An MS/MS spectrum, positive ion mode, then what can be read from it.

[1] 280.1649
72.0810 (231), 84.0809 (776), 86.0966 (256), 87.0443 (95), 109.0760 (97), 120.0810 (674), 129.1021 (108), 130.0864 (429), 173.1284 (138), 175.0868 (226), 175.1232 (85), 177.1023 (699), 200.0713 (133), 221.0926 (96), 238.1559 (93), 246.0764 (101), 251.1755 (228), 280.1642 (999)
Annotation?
Best ion formula, uncertain: C14H22N3O3+. Eluted at 0.8 min.
Annotated peaks: 72.0810: C4H10N+; 84.0809: C5H10N+ (loss of C9H12N2O3); 86.0966: C5H12N+ (loss of C9H10N2O3); 87.0443: C4H7O2+ (loss of C10H15N3O); 109.0760: C6H9N2+ (loss of C8H13NO3); 120.0810: C8H10N+ (loss of C6H12N2O3); 129.1021: C6H13N2O+ (loss of C8H9NO2); 130.0864: C6H12NO2+ (loss of C8H10N2O); 173.1284: C8H17N2O2+ (loss of C6H5NO); 175.0868: C10H11N2O+ (loss of C4H11NO2); 175.1232: C11H15N2+ (loss of C3H7NO3); 177.1023: C10H13N2O+ (loss of C4H9NO2); 221.0926: C11H13N2O3+ (loss of C3H9N); 238.1559: C12H20N3O2+ (loss of C2H2O); 280.1642: precursor
